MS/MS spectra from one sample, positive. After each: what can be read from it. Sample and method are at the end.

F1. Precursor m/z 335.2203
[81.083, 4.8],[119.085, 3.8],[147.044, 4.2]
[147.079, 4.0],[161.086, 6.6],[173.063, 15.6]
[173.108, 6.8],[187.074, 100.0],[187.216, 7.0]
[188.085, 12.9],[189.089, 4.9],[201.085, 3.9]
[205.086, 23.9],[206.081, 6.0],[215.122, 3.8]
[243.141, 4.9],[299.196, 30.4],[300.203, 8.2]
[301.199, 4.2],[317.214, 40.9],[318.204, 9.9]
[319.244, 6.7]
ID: Ion formula probably C20H31O4+. Much of the strong signal is not assigned to this ion. Retention 16.3 min.

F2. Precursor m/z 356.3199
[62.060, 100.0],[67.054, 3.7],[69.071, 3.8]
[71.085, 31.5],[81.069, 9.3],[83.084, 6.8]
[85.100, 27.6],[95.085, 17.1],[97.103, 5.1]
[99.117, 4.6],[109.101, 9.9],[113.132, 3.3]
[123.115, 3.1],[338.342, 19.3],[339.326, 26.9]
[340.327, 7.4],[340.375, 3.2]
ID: C21H42NO3+; most likely C21H41NO3 as [M+H]+. No structure assigned. Confidence 0.89. Retention 22.9 min.
Assigned peaks: m/z 109.101 C8H13+; m/z 99.117 C7H15+; m/z 95.085 C7H11+; m/z 85.100 C6H13+; m/z 81.069 C6H9+; m/z 71.085 C5H11+; m/z 62.060 C2H8NO+
Candidates for C21H41NO3 [M+H]+, with the chance of each: CCCCCCCCCC(=O)CCCCCCCCC(=O)NCCO (in silico): 0.07; CCCCCCCCC(=O)CCCCCCCCCC(=O)NCCO (in silico): 0.03; something else: 0.90

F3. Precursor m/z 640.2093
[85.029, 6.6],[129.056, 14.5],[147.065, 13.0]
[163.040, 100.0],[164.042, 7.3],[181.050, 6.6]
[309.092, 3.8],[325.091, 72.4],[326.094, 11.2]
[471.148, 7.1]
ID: Ion formula probably C25H38NO18+. Confidence 0.69. Retention 5.7 min.
Assigned peaks: m/z 471.148 C21H27O12+ (C4H11NO6 lost); m/z 325.091 C15H17O8+; m/z 181.050 C9H9O4+; m/z 163.040 C9H7O3+; m/z 147.065 C6H11O4+; m/z 85.029 C4H5O2+

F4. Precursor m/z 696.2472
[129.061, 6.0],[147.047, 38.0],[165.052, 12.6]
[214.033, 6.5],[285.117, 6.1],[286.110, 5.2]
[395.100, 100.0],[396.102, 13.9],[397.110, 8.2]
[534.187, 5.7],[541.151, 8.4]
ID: C32H42NO16+; most likely C32H38O16 as [M+NH4]+. No structure assigned. A better scan would help confirm this. Confidence 0.92. Retention 7.6 min.
Assigned peaks: m/z 541.151 C24H29O14+ (C8H13NO2 lost); m/z 397.110 C18H21O10+; m/z 285.117 C10H21O9+; m/z 214.033 C8H8NO6+

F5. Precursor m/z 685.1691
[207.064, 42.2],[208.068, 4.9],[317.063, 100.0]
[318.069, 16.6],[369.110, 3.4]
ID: C33H33O16+; most likely C33H32O16 as [M+H]+. No structure assigned. Confidence 0.84. Retention 7.5 min.
Assigned peaks: m/z 317.063 C16H13O7+; m/z 207.064 C11H11O4+

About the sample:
Species: Eremophila viscida
Acquired on: micrOTOF-Q II
Study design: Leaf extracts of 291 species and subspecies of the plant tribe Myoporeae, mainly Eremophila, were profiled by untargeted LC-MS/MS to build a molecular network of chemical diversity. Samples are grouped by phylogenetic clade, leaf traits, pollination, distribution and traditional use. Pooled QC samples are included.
Material: leaf extract
Setting: eremean
Phylogenetic clade: h
Dataset: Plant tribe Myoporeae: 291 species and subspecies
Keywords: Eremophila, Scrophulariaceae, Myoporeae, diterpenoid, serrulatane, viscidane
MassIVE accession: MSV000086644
